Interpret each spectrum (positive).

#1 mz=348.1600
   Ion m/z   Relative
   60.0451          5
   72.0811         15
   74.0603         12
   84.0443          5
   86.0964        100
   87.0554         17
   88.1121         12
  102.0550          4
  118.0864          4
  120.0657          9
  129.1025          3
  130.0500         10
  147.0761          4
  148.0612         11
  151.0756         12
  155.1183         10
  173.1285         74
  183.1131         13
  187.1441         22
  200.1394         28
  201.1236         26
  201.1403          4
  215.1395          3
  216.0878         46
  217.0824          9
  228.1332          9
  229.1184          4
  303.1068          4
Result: Fragments with one fitting formula: 88.1121 C5H14N+, 87.0554 C3H7N2O+, 86.0964 C5H12N+, 74.0603 C3H8NO+, 72.0811 C4H10N+. No confident formula. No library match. Observed at 0.5 min.

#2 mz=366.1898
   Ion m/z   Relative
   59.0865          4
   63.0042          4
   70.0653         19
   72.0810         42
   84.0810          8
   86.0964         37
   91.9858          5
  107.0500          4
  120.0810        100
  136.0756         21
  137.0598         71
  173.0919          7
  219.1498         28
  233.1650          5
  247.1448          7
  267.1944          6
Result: Fragments with one fitting formula: 120.0810 C8H10N+, 86.0964 C5H12N+, 84.0810 C5H10N+, 72.0810 C4H10N+, 70.0653 C4H8N+. No confident formula. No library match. Observed at 1.5 min.

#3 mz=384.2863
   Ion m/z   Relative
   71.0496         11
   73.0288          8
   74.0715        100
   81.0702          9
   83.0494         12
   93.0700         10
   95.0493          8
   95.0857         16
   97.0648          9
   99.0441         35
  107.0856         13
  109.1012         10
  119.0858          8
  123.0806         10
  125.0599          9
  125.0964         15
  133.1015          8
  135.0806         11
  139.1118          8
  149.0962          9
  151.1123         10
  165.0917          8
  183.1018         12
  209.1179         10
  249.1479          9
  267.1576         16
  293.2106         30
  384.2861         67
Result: Tentative composition C23H39NNaO2+. This ion alone may not settle the call. (p = 0.68). Observed at 3.0 min.

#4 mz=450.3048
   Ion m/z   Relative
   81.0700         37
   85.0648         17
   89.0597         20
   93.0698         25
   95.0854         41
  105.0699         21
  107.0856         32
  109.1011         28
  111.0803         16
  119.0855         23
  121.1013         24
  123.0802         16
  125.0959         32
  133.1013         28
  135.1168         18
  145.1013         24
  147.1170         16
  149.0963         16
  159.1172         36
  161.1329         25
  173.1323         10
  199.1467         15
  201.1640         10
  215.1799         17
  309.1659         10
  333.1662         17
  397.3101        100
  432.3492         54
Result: Fragments with one fitting formula: 159.1172 C12H15+, 109.1011 C8H13+, 107.0856 C8H11+, 95.0854 C7H11+, 81.0700 C6H9+. No confident formula. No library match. Observed at 3.1 min.

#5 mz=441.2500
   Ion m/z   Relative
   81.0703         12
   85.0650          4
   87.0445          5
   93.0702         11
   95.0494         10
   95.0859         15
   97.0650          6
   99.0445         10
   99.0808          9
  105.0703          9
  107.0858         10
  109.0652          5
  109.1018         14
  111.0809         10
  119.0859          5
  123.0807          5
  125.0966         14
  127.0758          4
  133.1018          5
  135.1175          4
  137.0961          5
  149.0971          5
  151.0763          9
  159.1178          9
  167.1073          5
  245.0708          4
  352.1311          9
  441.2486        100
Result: Tentative composition C23H37O8+. May be an in-source fragment. (p = 0.55). Observed at 3.3 min.

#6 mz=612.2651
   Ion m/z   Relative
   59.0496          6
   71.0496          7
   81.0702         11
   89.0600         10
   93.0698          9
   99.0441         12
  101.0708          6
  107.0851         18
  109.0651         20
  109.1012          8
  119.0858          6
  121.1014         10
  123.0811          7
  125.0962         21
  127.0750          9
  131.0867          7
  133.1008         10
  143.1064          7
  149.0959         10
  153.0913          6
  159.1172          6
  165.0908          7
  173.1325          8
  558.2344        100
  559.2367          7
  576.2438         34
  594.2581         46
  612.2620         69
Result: Neutral losses: 2 H2O to 576.2438, 3 H2O to 558.2344. Fragments with one fitting formula: 125.0962 C8H13O+, 109.0651 C7H9O+, 107.0851 C8H11+, 99.0441 C5H7O2+, 81.0702 C6H9+. Ranked ion formulas (unconfirmed): C36H36F2N3O4+ (100% of fragment height); C39H35FN3O3+ (100% of fragment height). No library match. Observed at 3.3 min.

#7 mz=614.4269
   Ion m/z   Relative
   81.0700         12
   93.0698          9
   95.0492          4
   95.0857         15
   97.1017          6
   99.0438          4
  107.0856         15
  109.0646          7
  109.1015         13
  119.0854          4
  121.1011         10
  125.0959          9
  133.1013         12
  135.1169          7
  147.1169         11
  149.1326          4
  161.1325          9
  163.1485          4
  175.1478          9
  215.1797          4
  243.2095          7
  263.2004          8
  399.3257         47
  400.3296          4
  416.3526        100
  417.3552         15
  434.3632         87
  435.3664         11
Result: Neutral losses: C6H12O6 to 434.3632. Main product ions: 434.3632 C27H48NO3+, 416.3526 C27H46NO2+, 107.0856 C8H11+, 95.0857 C7H11+. Tentative composition C33H60NO9+. (p = 0.53). Observed at 3.7 min.

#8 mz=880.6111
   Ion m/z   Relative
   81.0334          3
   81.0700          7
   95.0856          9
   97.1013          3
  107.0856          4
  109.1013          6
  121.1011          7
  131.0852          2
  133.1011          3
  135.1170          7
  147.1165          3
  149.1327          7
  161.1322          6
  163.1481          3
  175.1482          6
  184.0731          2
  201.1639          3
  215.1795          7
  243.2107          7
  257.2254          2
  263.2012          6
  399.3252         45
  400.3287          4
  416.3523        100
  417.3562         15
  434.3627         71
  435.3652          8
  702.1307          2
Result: Tentative composition C46H78N11O6+. This ion alone may not settle the call. (p = 0.52). Observed at 3.7 min.

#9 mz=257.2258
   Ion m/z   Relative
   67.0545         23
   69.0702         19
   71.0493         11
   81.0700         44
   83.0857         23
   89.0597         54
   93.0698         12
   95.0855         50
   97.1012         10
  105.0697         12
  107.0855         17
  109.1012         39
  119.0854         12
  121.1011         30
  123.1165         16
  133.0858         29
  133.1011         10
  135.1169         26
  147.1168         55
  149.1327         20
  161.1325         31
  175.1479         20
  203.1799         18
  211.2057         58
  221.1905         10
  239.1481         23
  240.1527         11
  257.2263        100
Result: Assigned ions: 147.1168 C11H15+, 95.0855 C7H11+, 81.0700 C6H9+. The ion is C19H29+. (p = 1.00). Observed at 3.7 min.
Possible structures (probability): Androstane-3,17-diol, CC12CCC3C(CCC4CC(O)CCC43C)C1CCC2O as [M+H-2H2O]+ 8%; CC12CCCC1C1CC=C3CC(O)CCC3(C)C1CC2 as [M+H-H2O]+ 8%; CC12CCCC=C1CCC1C2CCC2(C)C(O)CCC12 as [M+H-H2O]+ 8%; something else 76%

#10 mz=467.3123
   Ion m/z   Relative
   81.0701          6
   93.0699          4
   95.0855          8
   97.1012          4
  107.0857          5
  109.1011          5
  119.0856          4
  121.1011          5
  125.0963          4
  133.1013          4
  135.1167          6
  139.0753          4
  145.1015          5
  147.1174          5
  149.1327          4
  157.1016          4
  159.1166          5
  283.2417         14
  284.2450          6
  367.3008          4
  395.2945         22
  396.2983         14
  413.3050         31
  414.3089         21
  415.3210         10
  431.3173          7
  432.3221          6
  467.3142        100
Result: Tentative composition C30H43O4+. This scan alone may not settle the call. (p = 0.69). Observed at 4.0 min.

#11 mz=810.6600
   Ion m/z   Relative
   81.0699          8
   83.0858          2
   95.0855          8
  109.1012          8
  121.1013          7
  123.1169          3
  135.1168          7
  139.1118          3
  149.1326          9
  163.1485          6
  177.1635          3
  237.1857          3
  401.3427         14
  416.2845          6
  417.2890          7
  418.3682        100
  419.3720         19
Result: Peaks explained: 418.3682 C27H48NO2+, 401.3427 C27H45O2+, 149.1326 C11H17+, 109.1012 C8H13+, 95.0855 C7H11+, 81.0699 C6H9+. Tentative composition C51H88NO6+. (p = 0.74). Observed at 4.0 min.

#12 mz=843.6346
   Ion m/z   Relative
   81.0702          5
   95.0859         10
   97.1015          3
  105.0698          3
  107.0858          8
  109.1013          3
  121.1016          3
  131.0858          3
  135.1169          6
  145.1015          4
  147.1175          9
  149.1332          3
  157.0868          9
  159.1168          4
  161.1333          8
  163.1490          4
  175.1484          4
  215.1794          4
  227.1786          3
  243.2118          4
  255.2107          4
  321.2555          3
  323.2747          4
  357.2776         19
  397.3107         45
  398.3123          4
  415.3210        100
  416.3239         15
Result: Fragments with one fitting formula: 161.1333 C12H17+, 157.0868 C8H13O3+, 147.1175 C11H15+, 107.0858 C8H11+, 95.0859 C7H11+. No confident formula. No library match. Observed at 4.0 min.

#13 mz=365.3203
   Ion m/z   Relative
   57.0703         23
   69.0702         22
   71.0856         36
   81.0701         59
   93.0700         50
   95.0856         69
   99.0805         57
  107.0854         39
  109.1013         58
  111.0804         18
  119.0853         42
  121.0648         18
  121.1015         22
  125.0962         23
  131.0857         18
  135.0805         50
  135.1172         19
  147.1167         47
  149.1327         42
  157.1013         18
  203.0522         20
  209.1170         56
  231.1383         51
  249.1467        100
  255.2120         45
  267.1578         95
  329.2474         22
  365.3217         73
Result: Tentative composition C27H41+. This ion alone may not settle the call. (p = 0.65). Observed at 4.1 min.

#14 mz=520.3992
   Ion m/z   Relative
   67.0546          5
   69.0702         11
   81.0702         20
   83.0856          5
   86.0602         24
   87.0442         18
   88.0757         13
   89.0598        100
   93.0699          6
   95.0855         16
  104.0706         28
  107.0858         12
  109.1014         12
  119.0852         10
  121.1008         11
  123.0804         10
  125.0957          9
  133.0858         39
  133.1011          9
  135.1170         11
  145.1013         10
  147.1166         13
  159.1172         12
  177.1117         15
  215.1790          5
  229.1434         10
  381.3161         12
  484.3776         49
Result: Neutral losses: 2 H2O to 484.3776. Main product ions: 484.3776 C31H50NO3+, 104.0706 C4H10NO2+, 86.0602 C4H8NO+, 81.0702 C6H9+. Tentative composition C31H54NO5+. (p = 0.80). Observed at 4.3 min.

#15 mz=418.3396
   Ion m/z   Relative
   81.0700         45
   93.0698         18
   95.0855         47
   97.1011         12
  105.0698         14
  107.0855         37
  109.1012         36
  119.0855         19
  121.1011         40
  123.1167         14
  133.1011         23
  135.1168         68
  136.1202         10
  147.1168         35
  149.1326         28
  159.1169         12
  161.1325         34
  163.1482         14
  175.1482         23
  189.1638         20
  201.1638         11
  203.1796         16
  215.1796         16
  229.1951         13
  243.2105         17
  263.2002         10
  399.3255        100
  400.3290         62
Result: Neutral losses: H2O to 400.3290. Fragments with one fitting formula: 135.1168 C10H15+, 121.1011 C9H13+, 107.0855 C8H11+, 95.0855 C7H11+, 81.0700 C6H9+. No confident formula. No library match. Observed at 4.3 min.

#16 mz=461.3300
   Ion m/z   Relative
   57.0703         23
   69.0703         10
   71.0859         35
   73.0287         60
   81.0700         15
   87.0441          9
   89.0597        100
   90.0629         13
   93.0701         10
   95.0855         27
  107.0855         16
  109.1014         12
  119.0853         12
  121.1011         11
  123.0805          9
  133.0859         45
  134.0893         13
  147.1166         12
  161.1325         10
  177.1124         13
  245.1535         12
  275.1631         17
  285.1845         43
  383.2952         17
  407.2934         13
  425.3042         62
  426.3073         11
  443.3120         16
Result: Fragments with one fitting formula: 133.0859 C6H13O3+, 95.0855 C7H11+, 89.0597 C4H9O2+, 73.0287 C3H5O2+, 71.0859 C5H11+. No confident formula. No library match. Observed at 4.4 min.

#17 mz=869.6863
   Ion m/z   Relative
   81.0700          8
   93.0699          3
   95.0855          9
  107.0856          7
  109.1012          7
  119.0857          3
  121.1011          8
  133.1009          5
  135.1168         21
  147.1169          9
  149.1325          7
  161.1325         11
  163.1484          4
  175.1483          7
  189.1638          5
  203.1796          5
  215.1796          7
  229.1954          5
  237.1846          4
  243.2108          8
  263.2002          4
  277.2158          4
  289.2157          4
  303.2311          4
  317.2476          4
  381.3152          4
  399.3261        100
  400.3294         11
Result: Fragment formulas: 399.3261 C27H43O2+, 161.1325 C12H17+, 147.1169 C11H15+, 135.1168 C10H15+. Tentative composition C54H93O8+. Likely class: Steroids and steroid derivatives. (p = 0.86). Observed at 4.4 min.
Possible structures for C27H46O4 [2M+H]+ (probability): 3beta,7beta-Dihydroxy-5beta-cholestan-26-oic acid, CC(CCCC(C)C1CCC2C3C(O)CC4CC(O)CCC4(C)C3CCC12C)C(=O)O 30%; something else 70%

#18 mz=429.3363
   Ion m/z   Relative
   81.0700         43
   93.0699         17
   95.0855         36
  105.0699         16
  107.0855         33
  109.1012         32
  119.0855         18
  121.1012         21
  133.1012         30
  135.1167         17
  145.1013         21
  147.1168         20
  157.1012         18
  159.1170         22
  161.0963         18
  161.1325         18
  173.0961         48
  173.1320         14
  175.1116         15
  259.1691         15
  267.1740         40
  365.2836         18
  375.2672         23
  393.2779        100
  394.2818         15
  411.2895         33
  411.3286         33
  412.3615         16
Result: Peaks explained: 173.0961 C12H13O+, 107.0855 C8H11+, 95.0855 C7H11+, 81.0700 C6H9+. The ion is C28H45O3+. (p = 0.99). Observed at 4.4 min.

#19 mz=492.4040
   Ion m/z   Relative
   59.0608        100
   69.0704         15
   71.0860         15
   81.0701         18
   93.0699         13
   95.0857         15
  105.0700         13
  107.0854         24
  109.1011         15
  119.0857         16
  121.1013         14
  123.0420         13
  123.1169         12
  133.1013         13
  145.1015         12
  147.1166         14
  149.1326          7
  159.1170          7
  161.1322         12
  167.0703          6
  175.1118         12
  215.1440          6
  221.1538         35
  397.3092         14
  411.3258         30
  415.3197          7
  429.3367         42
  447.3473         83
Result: Neutral losses: C2H7N to 447.3473. Tentative composition C30H54NO4+. The call may need more than this one scan. (p = 0.63). Observed at 4.4 min.

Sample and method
Source given for the study: environmental samples
Mass spectrometer: Q Exactive
Preparation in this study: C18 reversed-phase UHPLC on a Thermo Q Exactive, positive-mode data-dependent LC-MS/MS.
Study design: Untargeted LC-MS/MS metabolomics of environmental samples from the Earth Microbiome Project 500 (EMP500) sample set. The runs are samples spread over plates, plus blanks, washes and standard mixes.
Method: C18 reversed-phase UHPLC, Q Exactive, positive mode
Title: EMP 500 Metabolomics
